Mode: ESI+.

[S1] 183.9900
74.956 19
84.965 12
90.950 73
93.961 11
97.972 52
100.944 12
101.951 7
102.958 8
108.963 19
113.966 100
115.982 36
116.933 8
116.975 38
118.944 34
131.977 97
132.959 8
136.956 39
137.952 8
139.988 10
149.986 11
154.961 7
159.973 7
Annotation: Likely inorganic or metal-containing ion. (p = 0.80). Observed at 1.0 min.

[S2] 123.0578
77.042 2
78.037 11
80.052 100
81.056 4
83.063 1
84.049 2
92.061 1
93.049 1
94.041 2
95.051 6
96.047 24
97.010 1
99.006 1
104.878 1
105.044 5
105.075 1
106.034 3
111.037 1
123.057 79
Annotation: Losses from the precursor: HCN to 96.047, HNCO to 80.052, CH3NO to 78.037. Observed at 0.5 min.

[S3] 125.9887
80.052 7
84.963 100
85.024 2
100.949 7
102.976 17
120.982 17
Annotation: Reads as iron adduct ion (FeC3H6N2+). This scan alone may not settle the call. (p = 0.73). Observed at 1.3 min.

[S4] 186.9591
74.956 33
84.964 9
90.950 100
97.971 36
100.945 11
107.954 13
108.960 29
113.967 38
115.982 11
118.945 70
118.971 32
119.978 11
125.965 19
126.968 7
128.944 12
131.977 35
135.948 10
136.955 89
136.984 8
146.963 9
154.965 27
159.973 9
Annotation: Likely inorganic or metal-containing ion. (p = 0.80). Observed at 0.2 min.

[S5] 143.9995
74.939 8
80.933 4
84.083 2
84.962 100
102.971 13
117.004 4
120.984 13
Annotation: Likely inorganic or metal-containing ion. (p = 0.80). Observed at 0.6 min.

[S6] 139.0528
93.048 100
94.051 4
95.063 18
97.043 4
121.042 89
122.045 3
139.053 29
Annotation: Losses from the precursor: H2O to 121.042, CO2 to 95.063, CH2O2 to 93.048. Tentative formulas, best first: C4H12O3P+, score 0.48. Observed at 0.3 min.

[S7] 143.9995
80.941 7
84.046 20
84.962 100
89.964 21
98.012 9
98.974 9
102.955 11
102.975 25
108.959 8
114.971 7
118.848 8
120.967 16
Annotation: Likely inorganic or metal-containing ion. This scan alone may not settle the call. (p = 0.71). Observed at 1.2 min.

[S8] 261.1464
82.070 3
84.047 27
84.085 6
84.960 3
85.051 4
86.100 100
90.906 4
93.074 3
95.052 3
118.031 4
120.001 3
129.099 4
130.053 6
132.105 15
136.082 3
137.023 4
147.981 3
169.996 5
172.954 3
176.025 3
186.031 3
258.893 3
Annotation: The ion is C11H21N2O5+. This scan alone may not settle the call. Much of the strong signal is not assigned to this ion. Observed at 0.5 min.

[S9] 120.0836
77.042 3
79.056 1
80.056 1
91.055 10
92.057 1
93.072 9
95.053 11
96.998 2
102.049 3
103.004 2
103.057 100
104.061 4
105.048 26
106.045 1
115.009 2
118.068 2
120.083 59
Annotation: Tentative composition C5H14NS+. This spectrum alone may not be enough to confirm it. (p = 0.72). Observed at 0.8 min.
Peak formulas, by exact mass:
  103.057 C5H11S+ (NH3 lost)
  120.083 C5H14NS+ precursor

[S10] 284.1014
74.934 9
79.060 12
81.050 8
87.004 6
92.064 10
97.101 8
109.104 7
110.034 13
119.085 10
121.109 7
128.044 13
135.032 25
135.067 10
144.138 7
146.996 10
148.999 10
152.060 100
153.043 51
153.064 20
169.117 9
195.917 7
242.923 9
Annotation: C10H14N5O5+; most likely C10H13N5O5 as [M+H]+. No structure assigned. Observed at 0.7 min.

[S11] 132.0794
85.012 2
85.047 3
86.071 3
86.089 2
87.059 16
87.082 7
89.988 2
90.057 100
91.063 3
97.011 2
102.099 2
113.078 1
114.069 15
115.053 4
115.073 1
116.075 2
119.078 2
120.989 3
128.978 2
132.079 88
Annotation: Losses from the precursor: H2O to 114.069. Low-mass fragments fit 87.082 C5H11O+. Observed at 0.3 min.

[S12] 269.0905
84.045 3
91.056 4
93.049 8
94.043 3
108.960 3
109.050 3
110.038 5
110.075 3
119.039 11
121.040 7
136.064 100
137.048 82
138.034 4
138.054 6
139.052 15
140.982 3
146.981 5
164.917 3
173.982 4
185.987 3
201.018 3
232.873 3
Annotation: Tentative composition C10H13N4O5+. This scan alone may not settle the call. (p = 0.68). Observed at 0.5 min.
Peak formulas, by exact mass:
  91.056 C7H7+
  121.040 C6H5N2O+
Structure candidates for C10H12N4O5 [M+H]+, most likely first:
  Allopurinol riboside, OCC1OC(n2ncc3c(O)ncnc32)C(O)C1O (16%)
  Inosine, O=c1nc[nH]c2c1ncn2C1OC(CO)C(O)C1O (5%)
  none of these (79%)

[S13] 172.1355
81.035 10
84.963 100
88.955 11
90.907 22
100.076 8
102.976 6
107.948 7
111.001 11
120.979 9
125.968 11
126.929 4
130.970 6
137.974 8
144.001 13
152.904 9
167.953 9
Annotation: Likely inorganic or metal-containing ion. This scan alone may not settle the call. (p = 0.78). Observed at 0.6 min.

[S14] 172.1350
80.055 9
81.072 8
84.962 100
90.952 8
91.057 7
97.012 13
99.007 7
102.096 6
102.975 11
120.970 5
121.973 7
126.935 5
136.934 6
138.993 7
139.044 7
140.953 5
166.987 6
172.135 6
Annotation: Tentative composition C9H18NO2+. This scan alone may not settle the call. Much of the strong signal is not assigned to this ion. Observed at 1.2 min.

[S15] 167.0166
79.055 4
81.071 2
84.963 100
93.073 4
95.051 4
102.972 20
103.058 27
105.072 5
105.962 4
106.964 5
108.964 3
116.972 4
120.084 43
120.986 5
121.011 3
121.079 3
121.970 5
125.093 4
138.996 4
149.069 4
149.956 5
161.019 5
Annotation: Likely inorganic or metal-containing ion. This scan alone may not settle the call. (p = 0.69). Observed at 1.3 min.

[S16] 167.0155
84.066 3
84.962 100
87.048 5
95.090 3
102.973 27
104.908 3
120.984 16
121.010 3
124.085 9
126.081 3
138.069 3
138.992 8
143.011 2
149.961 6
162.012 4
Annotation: Likely inorganic or metal-containing ion. (p = 0.80). Observed at 0.6 min.

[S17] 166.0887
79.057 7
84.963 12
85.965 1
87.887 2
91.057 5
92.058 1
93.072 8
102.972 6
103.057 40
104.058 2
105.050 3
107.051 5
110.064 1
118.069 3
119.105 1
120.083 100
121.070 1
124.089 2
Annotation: Losses from the precursor: CH2O2 to 120.083. Tentative formulas, best first: C6H16NO2S+, score 0.11. Observed at 1.1 min.

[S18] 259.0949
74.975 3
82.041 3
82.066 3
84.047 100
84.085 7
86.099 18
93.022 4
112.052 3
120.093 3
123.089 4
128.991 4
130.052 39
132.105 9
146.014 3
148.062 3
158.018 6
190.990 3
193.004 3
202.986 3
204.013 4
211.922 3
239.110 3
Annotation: Tentative composition C10H15N2O6+. This scan alone may not settle the call. Much of the strong signal is not assigned to this ion. Observed at 0.4 min.

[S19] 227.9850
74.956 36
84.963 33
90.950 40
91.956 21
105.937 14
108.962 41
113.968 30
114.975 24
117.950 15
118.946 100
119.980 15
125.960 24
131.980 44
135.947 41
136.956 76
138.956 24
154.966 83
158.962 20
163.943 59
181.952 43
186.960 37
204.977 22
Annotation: Likely inorganic or metal-containing ion. This scan alone may not settle the call. (p = 0.76). Observed at 0.2 min.

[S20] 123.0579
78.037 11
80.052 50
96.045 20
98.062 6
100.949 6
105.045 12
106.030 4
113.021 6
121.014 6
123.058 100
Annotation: Losses from the precursor: HNCO to 80.052, CH3NO to 78.037. Observed at 1.1 min.

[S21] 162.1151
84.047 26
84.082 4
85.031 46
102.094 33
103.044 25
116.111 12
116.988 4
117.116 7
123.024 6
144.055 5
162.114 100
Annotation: Losses from the precursor: CH2O2 to 116.111, C2H4O2 to 102.094. Low-mass fragments fit 84.082 C5H10N+. Observed at 0.3 min.

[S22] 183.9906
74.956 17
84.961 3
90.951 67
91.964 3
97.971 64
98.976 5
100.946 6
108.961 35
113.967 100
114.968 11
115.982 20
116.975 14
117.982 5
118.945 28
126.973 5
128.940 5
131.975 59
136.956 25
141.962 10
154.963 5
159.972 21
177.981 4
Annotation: Likely inorganic or metal-containing ion. (p = 0.80). Observed at 0.2 min.

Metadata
Organism: Mus musculus
MS platform: maXis
Sample metadata: material: ear tissue
Title: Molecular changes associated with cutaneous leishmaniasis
